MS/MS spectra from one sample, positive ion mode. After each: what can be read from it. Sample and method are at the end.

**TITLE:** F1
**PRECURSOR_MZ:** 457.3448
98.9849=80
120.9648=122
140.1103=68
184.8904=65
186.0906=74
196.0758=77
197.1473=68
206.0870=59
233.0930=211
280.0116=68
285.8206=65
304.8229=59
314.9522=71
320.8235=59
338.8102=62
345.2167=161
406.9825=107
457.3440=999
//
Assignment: Best ion formula, uncertain: C24H51NaO4P+. Retention time: 741 s.

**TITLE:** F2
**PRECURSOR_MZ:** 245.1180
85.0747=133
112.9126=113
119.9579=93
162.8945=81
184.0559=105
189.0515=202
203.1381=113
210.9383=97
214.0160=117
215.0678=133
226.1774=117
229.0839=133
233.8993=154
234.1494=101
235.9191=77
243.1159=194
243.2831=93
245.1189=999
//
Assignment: Ion formula C15H17O3+; adduct and structure open. This scan alone may not settle the call. Some main peaks are unassigned, so the spectrum may be mixed. Retention time: 704 s.

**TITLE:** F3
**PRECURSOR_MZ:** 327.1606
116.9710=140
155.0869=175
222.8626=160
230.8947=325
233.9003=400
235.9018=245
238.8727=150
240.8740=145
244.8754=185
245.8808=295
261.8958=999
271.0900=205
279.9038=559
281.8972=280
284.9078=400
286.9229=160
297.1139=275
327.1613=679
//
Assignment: Best ion formula, uncertain: C20H23O4+. This scan alone may not settle the call. Some main peaks are unassigned, so the spectrum may be mixed. Retention time: 728 s.

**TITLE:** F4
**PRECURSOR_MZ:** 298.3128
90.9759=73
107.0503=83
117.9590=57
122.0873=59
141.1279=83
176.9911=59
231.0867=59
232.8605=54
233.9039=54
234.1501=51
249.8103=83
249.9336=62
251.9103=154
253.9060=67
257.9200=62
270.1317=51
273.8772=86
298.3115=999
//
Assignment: Best ion formula, uncertain: C19H40NO+. This scan alone may not settle the call. Retention time: 704 s.

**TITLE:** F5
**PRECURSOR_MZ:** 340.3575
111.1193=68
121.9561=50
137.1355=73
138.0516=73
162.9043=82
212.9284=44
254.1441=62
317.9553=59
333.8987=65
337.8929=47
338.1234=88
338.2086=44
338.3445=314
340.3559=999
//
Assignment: Best ion formula, uncertain: C22H46NO+. This scan alone may not settle the call. Retention time: 708 s.

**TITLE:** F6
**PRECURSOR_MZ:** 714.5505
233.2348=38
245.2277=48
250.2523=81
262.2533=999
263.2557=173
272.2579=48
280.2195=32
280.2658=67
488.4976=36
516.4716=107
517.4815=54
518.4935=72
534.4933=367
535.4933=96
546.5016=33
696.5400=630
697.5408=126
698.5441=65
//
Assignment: Tentatively the lipid HexCer 34:2;O3 (C40H75NO9, [M+H]+). Retention time: 702 s.
Annotated peaks: 696.5400 C40H74NO8+ (H2O lost); 518.4935 C34H64NO2+; 517.4815 C31H65O5+; 280.2658 C18H34NO+; 272.2579 C16H34NO2+; 262.2533 C18H32N+; 250.2523 C17H32N+; 245.2277 C18H29+

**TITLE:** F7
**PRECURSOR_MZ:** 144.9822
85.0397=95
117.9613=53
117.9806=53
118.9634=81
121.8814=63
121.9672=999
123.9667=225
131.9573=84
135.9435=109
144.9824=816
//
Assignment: Likely inorganic or metal-containing ion. Retention time: 733 s.

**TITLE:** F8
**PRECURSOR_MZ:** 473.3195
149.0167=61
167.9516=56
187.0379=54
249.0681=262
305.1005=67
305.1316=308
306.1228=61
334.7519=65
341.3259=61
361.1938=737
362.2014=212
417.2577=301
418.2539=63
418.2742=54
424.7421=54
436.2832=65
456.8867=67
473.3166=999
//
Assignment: C29H46O3P+; most likely C29H45O3P as [M+H]+. No structure assigned. This scan alone may not settle the call. Retention time: 689 s.
Chance of each structure for C29H45O3P [M+H]+: CC(C)(C)c1ccc(OP(C)(=O)Oc2ccc(C(C)(C)C)cc2C(C)(C)C)c(C(C)(C)C)c1 (22%); bis(2,4-ditert-butylphenyl) methyl phosphite, COP(Oc1ccc(C(C)(C)C)cc1C(C)(C)C)Oc1ccc(C(C)(C)C)cc1C(C)(C)C (12%); Cc1cc(C(C)(C)C)c(OP(O)Oc2ccc(C(C)(C)C)cc2C(C)(C)C)c(C(C)(C)C)c1 (10%); something else (56%)
Annotated peaks: 473.3166 C29H46O3P+ (precursor); 417.2577 C25H38O3P+ (C4H8 lost); 361.1938 C21H30O3P+; 305.1316 C17H22O3P+

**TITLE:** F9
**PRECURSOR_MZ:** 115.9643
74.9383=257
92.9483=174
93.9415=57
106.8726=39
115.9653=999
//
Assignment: Likely inorganic or metal-containing ion. This scan alone may not settle the call. Retention time: 740 s.

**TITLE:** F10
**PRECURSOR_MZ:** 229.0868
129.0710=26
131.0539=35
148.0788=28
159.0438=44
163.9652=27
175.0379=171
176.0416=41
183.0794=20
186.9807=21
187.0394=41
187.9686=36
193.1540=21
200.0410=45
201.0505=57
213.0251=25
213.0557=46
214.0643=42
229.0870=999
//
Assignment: C14H13O3+; most likely C14H12O3 as [M+H]+. No structure assigned. Retention time: 714 s.

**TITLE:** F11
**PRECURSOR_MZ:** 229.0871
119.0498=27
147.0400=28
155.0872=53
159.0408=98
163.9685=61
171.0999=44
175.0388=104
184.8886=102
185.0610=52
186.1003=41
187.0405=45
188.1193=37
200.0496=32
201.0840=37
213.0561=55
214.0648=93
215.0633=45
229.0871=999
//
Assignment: Ion formula C14H13O3+; adduct and structure open. Retention time: 737 s.

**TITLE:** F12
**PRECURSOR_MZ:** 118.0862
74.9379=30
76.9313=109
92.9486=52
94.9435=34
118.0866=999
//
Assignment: Ion formula C5H12NO2+; adduct and structure open. Retention time: 731 s.

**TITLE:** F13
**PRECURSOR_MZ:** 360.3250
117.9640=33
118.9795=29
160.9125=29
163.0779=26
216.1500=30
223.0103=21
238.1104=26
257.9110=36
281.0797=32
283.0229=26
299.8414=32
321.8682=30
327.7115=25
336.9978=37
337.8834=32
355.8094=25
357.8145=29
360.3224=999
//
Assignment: Best ion formula, uncertain: C22H43NNaO+. This ion alone may not settle the call. Retention time: 684 s.

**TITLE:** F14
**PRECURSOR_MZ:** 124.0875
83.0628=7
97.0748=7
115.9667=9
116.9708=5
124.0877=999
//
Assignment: Best ion formula, uncertain: C6H10N3+. This scan alone may not settle the call. Retention time: 720 s.

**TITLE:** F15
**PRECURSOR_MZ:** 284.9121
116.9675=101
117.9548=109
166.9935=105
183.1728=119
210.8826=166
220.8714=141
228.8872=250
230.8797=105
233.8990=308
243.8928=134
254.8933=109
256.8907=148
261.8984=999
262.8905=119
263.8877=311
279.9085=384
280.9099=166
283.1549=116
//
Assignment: Likely inorganic or metal-containing ion. This scan alone may not settle the call. Retention time: 718 s.

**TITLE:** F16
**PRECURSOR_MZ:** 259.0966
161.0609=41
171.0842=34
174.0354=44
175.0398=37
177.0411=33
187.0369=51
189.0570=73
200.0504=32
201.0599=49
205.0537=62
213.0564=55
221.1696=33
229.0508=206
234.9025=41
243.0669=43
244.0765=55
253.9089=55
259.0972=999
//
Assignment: Ion formula C15H15O4+; adduct and structure open. Retention time: 721 s.

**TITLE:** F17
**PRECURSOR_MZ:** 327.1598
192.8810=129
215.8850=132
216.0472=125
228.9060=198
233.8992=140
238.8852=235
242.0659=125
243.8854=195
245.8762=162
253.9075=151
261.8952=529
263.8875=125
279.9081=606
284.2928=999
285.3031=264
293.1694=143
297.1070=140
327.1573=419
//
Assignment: Best ion formula, uncertain: C20H23O4+. This scan alone may not settle the call. Some main peaks are unassigned, so the spectrum may be mixed. Retention time: 696 s.

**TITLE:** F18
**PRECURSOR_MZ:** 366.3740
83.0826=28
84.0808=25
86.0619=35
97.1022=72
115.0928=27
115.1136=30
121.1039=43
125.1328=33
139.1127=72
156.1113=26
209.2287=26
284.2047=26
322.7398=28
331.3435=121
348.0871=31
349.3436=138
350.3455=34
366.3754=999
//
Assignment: Best ion formula, uncertain: C24H48NO+. Retention time: 736 s.

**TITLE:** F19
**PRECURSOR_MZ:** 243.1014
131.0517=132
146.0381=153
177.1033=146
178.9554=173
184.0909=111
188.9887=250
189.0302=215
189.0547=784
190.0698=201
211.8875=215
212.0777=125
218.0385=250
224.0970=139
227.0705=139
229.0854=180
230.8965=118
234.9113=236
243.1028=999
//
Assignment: Best ion formula, uncertain: C15H15O3+. Retention time: 746 s.

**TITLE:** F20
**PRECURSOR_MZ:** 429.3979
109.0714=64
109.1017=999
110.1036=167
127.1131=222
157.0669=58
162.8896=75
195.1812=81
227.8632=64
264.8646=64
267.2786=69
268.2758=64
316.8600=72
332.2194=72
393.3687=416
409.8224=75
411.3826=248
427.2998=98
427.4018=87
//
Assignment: Best ion formula, uncertain: C26H53O4+. This scan alone may not settle the call. Retention time: 687 s.
Annotated peaks: 411.3826 C26H51O3+ (H2O lost); 393.3687 C26H49O2+ (2 H2O lost); 127.1131 C8H15O+; 109.1017 C8H13+

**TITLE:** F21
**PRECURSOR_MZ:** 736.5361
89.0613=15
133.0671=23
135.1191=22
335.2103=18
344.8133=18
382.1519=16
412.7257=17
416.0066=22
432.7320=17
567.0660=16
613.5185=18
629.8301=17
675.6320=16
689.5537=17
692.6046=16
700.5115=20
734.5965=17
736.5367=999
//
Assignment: Ion formula C40H75NNaO9+; adduct and structure open. This ion alone may not settle the call. Retention time: 706 s.

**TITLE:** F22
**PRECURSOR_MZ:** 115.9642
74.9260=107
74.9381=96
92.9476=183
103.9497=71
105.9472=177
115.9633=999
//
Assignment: Likely inorganic or metal-containing ion. This scan alone may not settle the call. Retention time: 710 s.

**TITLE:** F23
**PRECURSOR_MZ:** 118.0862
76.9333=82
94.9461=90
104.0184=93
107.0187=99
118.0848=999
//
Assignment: Ion formula C5H12NO2+; adduct and structure open. Retention time: 702 s.

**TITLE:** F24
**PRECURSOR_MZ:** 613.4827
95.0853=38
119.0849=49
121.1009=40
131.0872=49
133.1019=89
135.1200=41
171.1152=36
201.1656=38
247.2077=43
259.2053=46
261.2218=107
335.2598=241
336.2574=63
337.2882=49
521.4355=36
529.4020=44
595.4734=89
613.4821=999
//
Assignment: C39H65O5+; most likely C39H64O5 as [M+H]+. No structure assigned. Likely class: Glycerolipids. Retention time: 725 s.
Annotated peaks: 613.4821 C39H65O5+ (precursor); 595.4734 C39H63O4+ (H2O lost); 529.4020 C37H53O2+ (C2H12O3 lost); 521.4355 C36H57O2+ (C3H8O3 lost); 337.2882 C25H37+; 335.2598 C21H35O3+; 261.2218 C18H29O+; 259.2053 C18H27O+; 171.1152 C13H15+; 133.1019 C10H13+; 121.1009 C9H13+; 119.0849 C9H11+; 95.0853 C7H11+

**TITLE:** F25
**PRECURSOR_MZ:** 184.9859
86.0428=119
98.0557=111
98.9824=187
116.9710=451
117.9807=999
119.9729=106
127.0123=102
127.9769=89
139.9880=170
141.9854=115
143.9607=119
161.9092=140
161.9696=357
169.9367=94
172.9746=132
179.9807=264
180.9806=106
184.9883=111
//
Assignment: Likely inorganic or metal-containing ion. Retention time: 735 s.

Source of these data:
Source: Citrus sinensis
MS platform: maXis 4G
Preparation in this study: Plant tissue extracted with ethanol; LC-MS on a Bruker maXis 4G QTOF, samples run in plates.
Health: Survivor
Genotype: rootstock: Sour Orange
Strain: Parson Brown
Hlb disease rating: 1.5
Material: Budwood
Study: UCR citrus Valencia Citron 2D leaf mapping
